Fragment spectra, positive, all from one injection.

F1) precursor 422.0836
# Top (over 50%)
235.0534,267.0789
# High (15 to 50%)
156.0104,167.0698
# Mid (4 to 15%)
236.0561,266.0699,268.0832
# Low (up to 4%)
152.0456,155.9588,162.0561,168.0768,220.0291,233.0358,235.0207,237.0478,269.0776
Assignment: Likely formula C18H19N3O5S2 ([M+H]+, ion C18H20N3O5S2+). Eluted at 284 s.
Peak formulas, by exact mass: m/z 267.0789 C12H15N2O3S+; m/z 235.0534 C11H11N2O2S+; m/z 167.0698 C9H11O3+; m/z 156.0104 C6H6NO2S+

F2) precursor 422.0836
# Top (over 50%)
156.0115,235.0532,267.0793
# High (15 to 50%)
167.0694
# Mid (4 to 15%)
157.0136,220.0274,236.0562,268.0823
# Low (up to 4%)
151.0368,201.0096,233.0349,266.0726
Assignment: Likely formula C18H19N3O5S2 ([M+H]+, ion C18H20N3O5S2+). Eluted at 284 s.
Peak formulas, by exact mass: m/z 267.0793 C12H15N2O3S+; m/z 235.0532 C11H11N2O2S+; m/z 220.0274 C7H10NO5S+; m/z 167.0694 C9H11O3+; m/z 156.0115 C6H6NO2S+

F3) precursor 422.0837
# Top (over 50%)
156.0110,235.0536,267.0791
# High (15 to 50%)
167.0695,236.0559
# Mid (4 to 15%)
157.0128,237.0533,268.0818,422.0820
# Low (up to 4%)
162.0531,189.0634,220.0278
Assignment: Likely formula C18H19N3O5S2 ([M+H]+, ion C18H20N3O5S2+). Eluted at 285 s.
Peak formulas, by exact mass: m/z 422.0820 C18H20N3O5S2+ precursor; m/z 267.0791 C12H15N2O3S+; m/z 235.0536 C11H11N2O2S+; m/z 167.0695 C9H11O3+; m/z 156.0110 C6H6NO2S+

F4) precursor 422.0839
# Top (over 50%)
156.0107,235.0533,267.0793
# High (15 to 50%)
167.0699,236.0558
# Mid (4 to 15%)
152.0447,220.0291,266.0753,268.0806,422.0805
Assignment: Likely formula C18H19N3O5S2 ([M+H]+, ion C18H20N3O5S2+). Eluted at 285 s.
Peak formulas, by exact mass: m/z 422.0805 C18H20N3O5S2+ precursor; m/z 267.0793 C12H15N2O3S+; m/z 235.0533 C11H11N2O2S+; m/z 167.0699 C9H11O3+; m/z 156.0107 C6H6NO2S+; m/z 152.0447 C6H6N3O2+

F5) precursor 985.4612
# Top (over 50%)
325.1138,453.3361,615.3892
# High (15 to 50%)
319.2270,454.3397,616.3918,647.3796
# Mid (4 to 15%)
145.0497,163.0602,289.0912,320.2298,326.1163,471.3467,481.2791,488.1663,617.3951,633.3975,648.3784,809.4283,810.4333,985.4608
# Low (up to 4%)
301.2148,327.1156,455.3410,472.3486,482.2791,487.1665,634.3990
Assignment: Composition C48H73O21+; not identified further. Eluted at 330 s.
Peak formulas, by exact mass: m/z 985.4608 C48H73O21+ precursor; m/z 809.4283 C42H65O15+; m/z 633.3975 C36H57O9+; m/z 615.3892 C36H55O8+; m/z 481.2791 C26H41O8+; m/z 471.3467 C30H47O4+; m/z 453.3361 C30H45O3+; m/z 319.2270 C20H31O3+; m/z 289.0912 C12H17O8+; m/z 163.0602 C6H11O5+; m/z 145.0497 C6H9O4+

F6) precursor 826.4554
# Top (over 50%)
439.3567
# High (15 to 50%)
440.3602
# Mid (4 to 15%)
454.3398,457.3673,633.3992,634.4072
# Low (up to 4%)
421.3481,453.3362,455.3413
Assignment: [M+NH4]+ of C42H64O15; a weak lead is Oleanane -2H, +1O, 1COOH, O-HexA-HexA, CC1(C(=O)O)CCC2(C)CCC3(C)C(=CCC4C5(C)CCC(OC6OC(C(=O)O)C(O)C(O)C6OC6OC(C(=O)O)C(O)C(O)C6O)C(C)(C)C5CCC43C)C2C1 or something close to it. Eluted at 425 s.
Peak formulas, by exact mass: m/z 634.4072 C39H56NO6+; m/z 633.3992 C36H57O9+; m/z 457.3673 C30H49O3+; m/z 439.3567 C30H47O2+
Possible structures for C42H64O15 [M+NH4]+ (probability): Oleanane -2H, +1O, 1COOH, O-HexA-HexA, CC1(C(=O)O)CCC2(C)CCC3(C)C(=CCC4C5(C)CCC(OC6OC(C(=O)O)C(O)C(O)C6OC6OC(C(=O)O)C(O)C(O)C6O)C(C)(C)C5CCC43C)C2C1 0.08; CC1(CO)CCC2(C)CCC3(C)C(=CC(=O)C4C5(C)CCC(OC6OC(C(=O)O)C(O)C(O)C6OC6OC(C(=O)O)C(O)C(O)C6O)C(C)(C)C5CCC43C)C2C1 0.03; something else 0.89

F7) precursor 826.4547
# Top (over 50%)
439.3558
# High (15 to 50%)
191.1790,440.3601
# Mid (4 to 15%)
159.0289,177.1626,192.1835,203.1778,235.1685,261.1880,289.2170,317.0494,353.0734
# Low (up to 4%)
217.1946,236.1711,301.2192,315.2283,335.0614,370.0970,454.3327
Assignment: [M+NH4]+ of C42H64O15; probably Oleanane -2H, +1O, 1COOH, O-HexA-HexA, CC1(C(=O)O)CCC2(C)CCC3(C)C(=CCC4C5(C)CCC(OC6OC(C(=O)O)C(O)C(O)C6OC6OC(C(=O)O)C(O)C(O)C6O)C(C)(C)C5CCC43C)C2C1 or a near isomer. Eluted at 466 s.
Peak formulas, by exact mass: m/z 439.3558 C30H47O2+; m/z 317.0494 C12H13O10+; m/z 235.1685 C15H23O2+; m/z 203.1778 C15H23+; m/z 191.1790 C14H23+; m/z 177.1626 C13H21+; m/z 159.0289 C6H7O5+
Possible structures for C42H64O15 [M+NH4]+ (probability): Oleanane -2H, +1O, 1COOH, O-HexA-HexA, CC1(C(=O)O)CCC2(C)CCC3(C)C(=CCC4C5(C)CCC(OC6OC(C(=O)O)C(O)C(O)C6OC6OC(C(=O)O)C(O)C(O)C6O)C(C)(C)C5CCC43C)C2C1 0.50; CC1(C(=O)O)CCC2(C)CCC3(C)C(=CCC4C5(C)CC(OC6OC(C(=O)O)C(O)C(O)C6OC6OC(C(=O)O)C(O)C(O)C6O)CC(C)(C)C5CCC43C)C2C1 0.03; something else 0.47

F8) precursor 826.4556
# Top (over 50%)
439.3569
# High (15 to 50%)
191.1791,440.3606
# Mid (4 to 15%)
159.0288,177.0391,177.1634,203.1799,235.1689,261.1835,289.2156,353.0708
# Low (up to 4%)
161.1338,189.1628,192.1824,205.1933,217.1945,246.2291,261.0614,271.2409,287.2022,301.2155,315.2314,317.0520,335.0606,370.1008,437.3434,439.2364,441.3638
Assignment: [M+NH4]+ of C42H64O15; probably Oleanane -2H, +1O, 1COOH, O-HexA-HexA, CC1(C(=O)O)CCC2(C)CCC3(C)C(=CCC4C5(C)CCC(OC6OC(C(=O)O)C(O)C(O)C6OC6OC(C(=O)O)C(O)C(O)C6O)C(C)(C)C5CCC43C)C2C1 or a near isomer. Eluted at 466 s.
Peak formulas, by exact mass: m/z 439.3569 C30H47O2+; m/z 353.0708 C12H17O12+; m/z 289.2156 C19H29O2+; m/z 261.1835 C17H25O2+; m/z 235.1689 C15H23O2+; m/z 191.1791 C14H23+; m/z 177.1634 C13H21+; m/z 177.0391 C6H9O6+; m/z 159.0288 C6H7O5+
Possible structures for C42H64O15 [M+NH4]+ (probability): Oleanane -2H, +1O, 1COOH, O-HexA-HexA, CC1(C(=O)O)CCC2(C)CCC3(C)C(=CCC4C5(C)CCC(OC6OC(C(=O)O)C(O)C(O)C6OC6OC(C(=O)O)C(O)C(O)C6O)C(C)(C)C5CCC43C)C2C1 0.49; CC1(C(=O)O)CCC2(C)CCC3(C)C(=CCC4C5(C)CC(OC6OC(C(=O)O)C(O)C(O)C6OC6OC(C(=O)O)C(O)C(O)C6O)CC(C)(C)C5CCC43C)C2C1 0.03; something else 0.48

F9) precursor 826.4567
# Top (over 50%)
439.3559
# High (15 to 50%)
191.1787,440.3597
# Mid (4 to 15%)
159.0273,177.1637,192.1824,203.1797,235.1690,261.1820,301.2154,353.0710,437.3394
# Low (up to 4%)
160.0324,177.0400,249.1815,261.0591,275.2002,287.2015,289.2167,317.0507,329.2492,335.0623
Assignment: [M+NH4]+ of C42H64O15; probably Oleanane -2H, +1O, 1COOH, O-HexA-HexA, CC1(C(=O)O)CCC2(C)CCC3(C)C(=CCC4C5(C)CCC(OC6OC(C(=O)O)C(O)C(O)C6OC6OC(C(=O)O)C(O)C(O)C6O)C(C)(C)C5CCC43C)C2C1 or a near isomer. Eluted at 468 s.
Peak formulas, by exact mass: m/z 439.3559 C30H47O2+; m/z 437.3394 C30H45O2+; m/z 353.0710 C12H17O12+; m/z 301.2154 C20H29O2+; m/z 235.1690 C15H23O2+; m/z 203.1797 C15H23+; m/z 191.1787 C14H23+; m/z 177.1637 C13H21+; m/z 159.0273 C6H7O5+
Possible structures for C42H64O15 [M+NH4]+ (probability): Oleanane -2H, +1O, 1COOH, O-HexA-HexA, CC1(C(=O)O)CCC2(C)CCC3(C)C(=CCC4C5(C)CCC(OC6OC(C(=O)O)C(O)C(O)C6OC6OC(C(=O)O)C(O)C(O)C6O)C(C)(C)C5CCC43C)C2C1 0.50; CC1(C(=O)O)CCC2(C)CCC3(C)C(=CCC4C5(C)CC(OC6OC(C(=O)O)C(O)C(O)C6OC6OC(C(=O)O)C(O)C(O)C6O)CC(C)(C)C5CCC43C)C2C1 0.03; something else 0.47

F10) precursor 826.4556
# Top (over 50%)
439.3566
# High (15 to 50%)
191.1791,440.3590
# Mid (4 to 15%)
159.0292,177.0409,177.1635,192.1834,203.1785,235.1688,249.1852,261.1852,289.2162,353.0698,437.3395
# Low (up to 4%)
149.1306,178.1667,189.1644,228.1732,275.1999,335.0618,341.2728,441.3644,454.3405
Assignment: [M+NH4]+ of C42H64O15; probably Oleanane -2H, +1O, 1COOH, O-HexA-HexA, CC1(C(=O)O)CCC2(C)CCC3(C)C(=CCC4C5(C)CCC(OC6OC(C(=O)O)C(O)C(O)C6OC6OC(C(=O)O)C(O)C(O)C6O)C(C)(C)C5CCC43C)C2C1 or a near isomer. Eluted at 468 s.
Peak formulas, by exact mass: m/z 439.3566 C30H47O2+; m/z 437.3395 C30H45O2+; m/z 353.0698 C12H17O12+; m/z 289.2162 C19H29O2+; m/z 261.1852 C17H25O2+; m/z 249.1852 C16H25O2+; m/z 235.1688 C15H23O2+; m/z 203.1785 C15H23+; m/z 191.1791 C14H23+; m/z 177.1635 C13H21+; m/z 159.0292 C6H7O5+
Possible structures for C42H64O15 [M+NH4]+ (probability): Oleanane -2H, +1O, 1COOH, O-HexA-HexA, CC1(C(=O)O)CCC2(C)CCC3(C)C(=CCC4C5(C)CCC(OC6OC(C(=O)O)C(O)C(O)C6OC6OC(C(=O)O)C(O)C(O)C6O)C(C)(C)C5CCC43C)C2C1 0.49; CC1(C(=O)O)CCC2(C)CCC3(C)C(=CCC4C5(C)CC(OC6OC(C(=O)O)C(O)C(O)C6OC6OC(C(=O)O)C(O)C(O)C6O)CC(C)(C)C5CCC43C)C2C1 0.03; something else 0.48

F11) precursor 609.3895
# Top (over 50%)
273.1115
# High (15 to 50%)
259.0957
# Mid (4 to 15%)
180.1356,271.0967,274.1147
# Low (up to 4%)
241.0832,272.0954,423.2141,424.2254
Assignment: Tentatively COc1cc(CNC(=O)CCCCC=CC(C)C)cc(-c2cc(CNC(=O)CCCCC=CC(C)C)cc(OC)c2O)c1O (C36H52N2O6, [M+H]+). Eluted at 583 s.
Peak formulas, by exact mass: m/z 273.1115 C16H17O4+; m/z 271.0967 C16H15O4+; m/z 259.0957 C15H15O4+
Possible structures for C36H52N2O6 [M+H]+ (probability): COc1cc(CNC(=O)CCCCC=CC(C)C)cc(-c2cc(CNC(=O)CCCCC=CC(C)C)cc(OC)c2O)c1O 0.54; COc1c(O)ccc(CNC(=O)CCCCC=CC(C)C)c1-c1c(CNC(=O)CCCCC=CC(C)C)ccc(O)c1OC 0.06; COc1cc(CNC(=O)CCCCC=CC(C)C)cc(-c2c(CNC(=O)CCCCC=CC(C)C)ccc(O)c2OC)c1O 0.06; COc1cc(CNC(=O)CCCCC=CC(C)C)ccc1Oc1cc(CNC(=O)CCCCC=CC(C)C)cc(OC)c1O 0.05; something else 0.29

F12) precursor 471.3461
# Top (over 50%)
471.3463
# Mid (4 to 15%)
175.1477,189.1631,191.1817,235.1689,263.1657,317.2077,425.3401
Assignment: Tentatively enoxolone, CC1(C(=O)O)CCC2(C)CCC3(C)C(=CC(=O)C4C5(C)CCC(O)C(C)(C)C5CCC43C)C2C1 (C30H46O4, [M+H]+). Class: Prenol lipids. Eluted at 585 s.
Peak formulas, by exact mass: m/z 471.3463 C30H47O4+ precursor; m/z 425.3401 C29H45O2+ (CH2O2 lost); m/z 235.1689 C15H23O2+; m/z 189.1631 C14H21+; m/z 175.1477 C13H19+
Possible structures for C30H46O4 [M+H]+ (probability): enoxolone, CC1(C(=O)O)CCC2(C)CCC3(C)C(=CC(=O)C4C5(C)CCC(O)C(C)(C)C5CCC43C)C2C1 0.56; CC1CCC2(C(=O)O)CCC3(C=O)C(=CCC4C5(C)CCC(O)C(C)(C)C5CCC43C)C2C1C 0.12; CC1(C(=O)O)CCC2(C)CCC3(C)C(=CC(=O)C4C5(C)C(O)CCC(C)(C)C5CCC43C)C2C1 0.04; CC1(C=O)CCC2(C(=O)O)CCC3(C)C(=CCC4C5(C)CCC(O)C(C)(C)C5CCC43C)C2C1 0.04; something else 0.24

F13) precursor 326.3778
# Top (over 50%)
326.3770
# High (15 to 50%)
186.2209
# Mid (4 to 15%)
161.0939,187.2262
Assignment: [M]+ of C22H48N; probably Didecyl-dimethylammonium, CCCCCCCCCC[N+](C)(C)CCCCCCCCCC or a near isomer. Eluted at 585 s.
Peak formulas, by exact mass: m/z 326.3770 C22H48N+ precursor; m/z 186.2209 C12H28N+
Possible structures for C22H48N [M]+ (probability): Didecyl-dimethylammonium, CCCCCCCCCC[N+](C)(C)CCCCCCCCCC 0.73; dimethyl-bis(8-methylnonyl)azanium, CC(C)CCCCCCC[N+](C)(C)CCCCCCCC(C)C 0.03; something else 0.24

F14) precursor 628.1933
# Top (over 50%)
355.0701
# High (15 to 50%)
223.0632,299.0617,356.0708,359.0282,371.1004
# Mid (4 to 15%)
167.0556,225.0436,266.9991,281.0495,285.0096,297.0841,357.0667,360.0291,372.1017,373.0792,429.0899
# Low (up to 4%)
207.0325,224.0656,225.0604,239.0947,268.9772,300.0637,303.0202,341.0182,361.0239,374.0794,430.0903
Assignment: Reads as siloxane background ion. Eluted at 670 s.

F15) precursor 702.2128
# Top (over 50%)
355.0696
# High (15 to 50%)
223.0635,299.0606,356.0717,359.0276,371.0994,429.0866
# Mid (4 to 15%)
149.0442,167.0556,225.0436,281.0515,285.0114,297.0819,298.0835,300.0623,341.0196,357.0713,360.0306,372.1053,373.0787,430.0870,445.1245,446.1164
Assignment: Reads as siloxane background ion. Eluted at 696 s.

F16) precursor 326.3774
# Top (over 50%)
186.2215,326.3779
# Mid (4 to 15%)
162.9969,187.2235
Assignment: [M]+ of C22H48N; probably Didecyl-dimethylammonium, CCCCCCCCCC[N+](C)(C)CCCCCCCCCC or a near isomer. Eluted at 741 s.
Peak formulas, by exact mass: m/z 326.3779 C22H48N+ precursor; m/z 186.2215 C12H28N+
Possible structures for C22H48N [M]+ (probability): Didecyl-dimethylammonium, CCCCCCCCCC[N+](C)(C)CCCCCCCCCC 0.71; dimethyl-bis(8-methylnonyl)azanium, CC(C)CCCCCCC[N+](C)(C)CCCCCCCC(C)C 0.03; something else 0.26

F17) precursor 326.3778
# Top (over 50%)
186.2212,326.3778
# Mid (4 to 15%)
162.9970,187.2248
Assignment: [M]+ of C22H48N; probably Didecyl-dimethylammonium, CCCCCCCCCC[N+](C)(C)CCCCCCCCCC or a near isomer. Eluted at 742 s.
Peak formulas, by exact mass: m/z 326.3778 C22H48N+ precursor; m/z 186.2212 C12H28N+
Possible structures for C22H48N [M]+ (probability): Didecyl-dimethylammonium, CCCCCCCCCC[N+](C)(C)CCCCCCCCCC 0.86; something else 0.14

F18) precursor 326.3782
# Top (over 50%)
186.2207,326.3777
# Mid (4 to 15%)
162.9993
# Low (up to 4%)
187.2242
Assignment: [M]+ of C22H48N; probably Didecyl-dimethylammonium, CCCCCCCCCC[N+](C)(C)CCCCCCCCCC or a near isomer. Eluted at 750 s.
Peak formulas, by exact mass: m/z 326.3777 C22H48N+ precursor; m/z 186.2207 C12H28N+
Possible structures for C22H48N [M]+ (probability): Didecyl-dimethylammonium, CCCCCCCCCC[N+](C)(C)CCCCCCCCCC 0.85; something else 0.15

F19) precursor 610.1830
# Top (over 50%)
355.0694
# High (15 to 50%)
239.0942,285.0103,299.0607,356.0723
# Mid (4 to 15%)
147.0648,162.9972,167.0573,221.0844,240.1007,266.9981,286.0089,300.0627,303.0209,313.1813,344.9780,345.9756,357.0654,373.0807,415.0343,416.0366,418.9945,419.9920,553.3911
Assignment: Reads as siloxane background ion. Eluted at 784 s.

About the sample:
MS platform: maXis
Method: positive mode, MS2, maXis
Run type: pooled QC
Study: DOM LCMS Interlab Ring Trial - Lab 10
